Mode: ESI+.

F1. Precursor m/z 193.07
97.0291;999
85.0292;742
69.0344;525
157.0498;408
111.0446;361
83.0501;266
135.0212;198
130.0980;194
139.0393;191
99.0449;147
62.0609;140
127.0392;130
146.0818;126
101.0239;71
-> Small ions: 101.0239 C4H5O3+, 99.0449 C5H7O2+, 85.0292 C4H5O2+, 83.0501 C5H7O+, 69.0344 C4H5O+, 62.0609 C2H8NO+. No formula scored well. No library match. tR 10.4 min.

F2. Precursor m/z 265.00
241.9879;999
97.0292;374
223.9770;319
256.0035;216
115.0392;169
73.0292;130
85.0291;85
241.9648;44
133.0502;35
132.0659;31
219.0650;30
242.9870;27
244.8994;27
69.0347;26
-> Small ions: 115.0392 C5H7O3+, 85.0291 C4H5O2+. No formula scored well. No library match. tR 10.4 min.

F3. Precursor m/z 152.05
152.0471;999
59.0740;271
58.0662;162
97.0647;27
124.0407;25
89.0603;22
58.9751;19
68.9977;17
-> Small ions: 89.0603 C4H9O2+, 58.0662 C3H8N+. No formula scored well. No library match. tR 10.4 min.

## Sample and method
Organism or sample type: Microbacterium_sp
Mass spectrometer: Q Exactive
Preparation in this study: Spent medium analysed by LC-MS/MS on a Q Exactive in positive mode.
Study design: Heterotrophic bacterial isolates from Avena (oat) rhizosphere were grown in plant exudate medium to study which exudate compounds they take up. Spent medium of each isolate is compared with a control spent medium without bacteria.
Run details: material: spent medium; treatment: bacterial isolate incubation in plant exudates; method: Q Exactive, positive mode, LC-MS/MS; strain: URHA0036
Data set: Avena isolates exudates uptake
Accession: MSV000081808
